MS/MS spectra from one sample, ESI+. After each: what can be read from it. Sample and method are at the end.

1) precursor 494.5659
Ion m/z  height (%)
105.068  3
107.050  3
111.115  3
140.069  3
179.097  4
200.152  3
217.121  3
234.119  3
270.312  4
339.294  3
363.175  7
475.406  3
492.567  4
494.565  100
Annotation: Ion formula probably C34H72N+. tR 9.3 min.

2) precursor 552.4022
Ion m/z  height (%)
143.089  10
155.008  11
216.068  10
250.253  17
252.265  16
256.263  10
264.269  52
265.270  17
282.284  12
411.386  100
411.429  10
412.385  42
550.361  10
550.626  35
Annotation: Ion formula probably C28H59NO7P+. tR 9.3 min.

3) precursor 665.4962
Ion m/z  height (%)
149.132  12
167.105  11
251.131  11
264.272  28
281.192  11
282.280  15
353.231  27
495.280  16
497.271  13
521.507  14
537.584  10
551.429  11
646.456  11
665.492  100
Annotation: Ion formula probably C35H71NO8P+. What was isolated is the M+1 isotope of that ion. tR 9.5 min.

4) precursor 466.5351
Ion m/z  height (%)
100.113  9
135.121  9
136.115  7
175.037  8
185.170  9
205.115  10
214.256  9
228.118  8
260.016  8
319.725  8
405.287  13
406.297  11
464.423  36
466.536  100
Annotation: Ion formula probably C32H68N+. tR 9.7 min.

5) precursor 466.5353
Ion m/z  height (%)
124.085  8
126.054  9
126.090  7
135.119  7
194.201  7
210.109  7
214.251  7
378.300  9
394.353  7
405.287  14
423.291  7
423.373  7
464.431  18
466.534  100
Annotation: Ion formula probably C32H68N+. This scan alone may not settle the call. tR 9.8 min.

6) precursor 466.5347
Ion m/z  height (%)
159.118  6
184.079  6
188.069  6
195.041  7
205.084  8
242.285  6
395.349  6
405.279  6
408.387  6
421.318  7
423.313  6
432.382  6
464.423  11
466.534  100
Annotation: Ion formula probably C32H68N+. tR 9.8 min.

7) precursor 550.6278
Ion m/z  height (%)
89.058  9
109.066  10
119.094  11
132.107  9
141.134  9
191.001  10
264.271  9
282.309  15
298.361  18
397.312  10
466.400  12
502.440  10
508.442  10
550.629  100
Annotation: Ion formula probably C38H80N+. tR 10.1 min.

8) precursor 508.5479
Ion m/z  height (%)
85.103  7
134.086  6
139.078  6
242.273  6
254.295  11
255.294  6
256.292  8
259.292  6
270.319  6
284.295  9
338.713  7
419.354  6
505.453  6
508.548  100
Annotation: Ion formula probably C34H70NO+. This scan alone may not settle the call. tR 10.1 min.

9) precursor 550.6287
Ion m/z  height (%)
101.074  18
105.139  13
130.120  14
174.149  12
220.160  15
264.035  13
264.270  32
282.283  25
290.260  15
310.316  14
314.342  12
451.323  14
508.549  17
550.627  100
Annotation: Ion formula probably C38H80N+. Some main peaks are unassigned, so the spectrum may be mixed. tR 10.2 min.

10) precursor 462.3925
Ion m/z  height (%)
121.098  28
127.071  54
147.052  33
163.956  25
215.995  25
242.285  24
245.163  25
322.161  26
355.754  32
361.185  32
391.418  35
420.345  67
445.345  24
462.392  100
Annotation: Ion formula probably C27H53NNaO3+. This ion alone may not settle the call. Some main peaks are unassigned, so the spectrum may be mixed. tR 10.5 min.

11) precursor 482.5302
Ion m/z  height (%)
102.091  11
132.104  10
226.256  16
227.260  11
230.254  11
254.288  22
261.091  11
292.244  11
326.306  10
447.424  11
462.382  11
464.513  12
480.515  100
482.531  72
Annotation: The ion is C32H68NO+. This scan alone may not settle the call. tR 10.6 min.

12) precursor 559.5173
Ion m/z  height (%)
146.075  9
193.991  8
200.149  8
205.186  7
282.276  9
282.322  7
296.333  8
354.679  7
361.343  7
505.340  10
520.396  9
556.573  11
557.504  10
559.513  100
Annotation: Ion formula probably C34H68N2NaO2+. This ion alone may not settle the call. tR 11.0 min.

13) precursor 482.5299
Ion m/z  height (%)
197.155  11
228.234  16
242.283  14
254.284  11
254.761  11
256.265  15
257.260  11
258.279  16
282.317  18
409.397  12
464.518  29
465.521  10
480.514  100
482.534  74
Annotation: Tentative formulas, best first: C32H68NO+ (39% of fragment height). Top candidate: [M+H]+ of C32H67NO. Under C32H68NO+: peaks explained: 464.518 C32H66N+, 258.279 C16H36NO+, 254.284 C17H36N+, 242.283 C16H36N+. Losses from the precursor: H2O to 464.518. tR 11.3 min.

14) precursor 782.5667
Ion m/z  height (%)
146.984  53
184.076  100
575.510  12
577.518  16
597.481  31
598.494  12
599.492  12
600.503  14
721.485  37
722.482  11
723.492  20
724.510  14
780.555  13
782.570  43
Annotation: Ion C44H81NO8P+, likely [M+H]+ of C44H80NO8P; structure open. Class: Glycerophospholipids. tR 11.3 min.
Peak assignments: 146.984 = C4H4O4P+ | 577.518 = C37H69O4+ | 723.492 = C41H72O8P+ loss of C3H9N | 782.570 = C44H81NO8P+ (precursor)

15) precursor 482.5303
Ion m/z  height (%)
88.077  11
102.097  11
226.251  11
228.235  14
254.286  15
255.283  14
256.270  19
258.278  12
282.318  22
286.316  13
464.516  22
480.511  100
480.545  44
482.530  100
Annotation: The ion is C32H68NO+. This scan alone may not settle the call. tR 11.4 min.

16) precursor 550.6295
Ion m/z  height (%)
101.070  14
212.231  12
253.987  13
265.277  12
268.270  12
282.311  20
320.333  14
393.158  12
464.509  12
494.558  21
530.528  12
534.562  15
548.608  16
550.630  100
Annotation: Ion formula probably C38H80N+. Some main peaks are unassigned, so the spectrum may be mixed. tR 11.4 min.

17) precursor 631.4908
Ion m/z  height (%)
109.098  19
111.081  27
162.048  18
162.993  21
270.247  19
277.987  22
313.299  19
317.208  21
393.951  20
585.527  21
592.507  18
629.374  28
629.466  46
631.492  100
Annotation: Ion formula probably C39H67O6+. This scan alone may not settle the call. Some main peaks are unassigned, so the spectrum may be mixed. tR 11.6 min.

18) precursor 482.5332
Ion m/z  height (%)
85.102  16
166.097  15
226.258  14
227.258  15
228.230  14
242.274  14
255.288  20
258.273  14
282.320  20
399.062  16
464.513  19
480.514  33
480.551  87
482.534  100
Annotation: By mass alone: 85.102 C6H13+. tR 11.9 min.

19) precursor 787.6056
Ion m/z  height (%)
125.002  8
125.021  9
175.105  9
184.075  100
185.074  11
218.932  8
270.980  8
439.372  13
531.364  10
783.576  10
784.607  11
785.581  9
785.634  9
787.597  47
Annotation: Ion formula probably C44H85NO8P+. What was isolated is the M+1 isotope of that ion. tR 12.0 min.

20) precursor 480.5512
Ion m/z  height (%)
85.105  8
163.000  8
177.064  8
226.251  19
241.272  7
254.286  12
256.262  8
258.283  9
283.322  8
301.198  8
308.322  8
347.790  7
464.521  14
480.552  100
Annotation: Ion formula probably C33H70N+. tR 12.2 min.

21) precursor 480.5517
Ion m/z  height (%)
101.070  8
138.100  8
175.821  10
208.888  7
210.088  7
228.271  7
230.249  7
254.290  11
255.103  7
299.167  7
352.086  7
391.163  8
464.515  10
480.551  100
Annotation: Ion formula probably C33H70N+. This scan alone may not settle the call. tR 12.8 min.

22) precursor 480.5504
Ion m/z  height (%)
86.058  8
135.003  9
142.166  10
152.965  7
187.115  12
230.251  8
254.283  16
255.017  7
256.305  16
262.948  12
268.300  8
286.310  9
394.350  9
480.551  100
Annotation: Ion formula probably C33H70N+. tR 12.8 min.

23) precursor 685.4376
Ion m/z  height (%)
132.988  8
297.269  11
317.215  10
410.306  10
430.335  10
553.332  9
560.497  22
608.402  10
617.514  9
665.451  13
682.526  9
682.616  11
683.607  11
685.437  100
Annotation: The ion is C42H63NaO4P+. This ion alone may not settle the call. tR 12.8 min.

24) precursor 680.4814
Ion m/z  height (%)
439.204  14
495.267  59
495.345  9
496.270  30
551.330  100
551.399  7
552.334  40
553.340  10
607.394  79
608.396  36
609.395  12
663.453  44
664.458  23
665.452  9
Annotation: [M+NH4]+ of C42H63O4P, probably Tris(2,4-di-tert-butylphenyl)phosphate, CC(C)(C)c1ccc(OP(=O)(Oc2ccc(C(C)(C)C)cc2C(C)(C)C)Oc2ccc(C(C)(C)C)cc2C(C)(C)C)c(C(C)(C)C)c1. Class: Organic phosphoric acids and derivatives. This scan alone may not settle the call. tR 12.9 min.
Peak assignments: 439.204 = C26H32O4P+ | 495.267 = C30H40O4P+ | 551.330 = C34H48O4P+ | 607.394 = C38H56O4P+ loss of C4H11N | 663.453 = C42H64O4P+ loss of NH3
Ranked candidates for C42H63O4P [M+NH4]+: Tris(2,4-di-tert-butylphenyl)phosphate, CC(C)(C)c1ccc(OP(=O)(Oc2ccc(C(C)(C)C)cc2C(C)(C)C)Oc2ccc(C(C)(C)C)cc2C(C)(C)C)c(C(C)(C)C)c1 0.74 | none of these 0.26

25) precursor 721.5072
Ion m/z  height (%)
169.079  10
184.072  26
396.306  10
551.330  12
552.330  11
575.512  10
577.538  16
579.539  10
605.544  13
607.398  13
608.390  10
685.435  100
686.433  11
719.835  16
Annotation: Unassigned. tR 12.9 min.

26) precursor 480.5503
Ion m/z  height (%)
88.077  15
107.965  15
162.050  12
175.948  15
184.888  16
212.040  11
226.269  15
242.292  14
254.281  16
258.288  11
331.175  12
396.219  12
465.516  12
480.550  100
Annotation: Ion formula probably C33H70N+. Some main peaks are unassigned, so the spectrum may be mixed. tR 13.1 min.

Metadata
Study organism: Homo sapiens
Mass spectrometer: maXis
Preparation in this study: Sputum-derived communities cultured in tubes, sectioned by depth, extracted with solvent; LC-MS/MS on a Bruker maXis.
Material: sputum culture section
Project: 3D WinCF Tubes
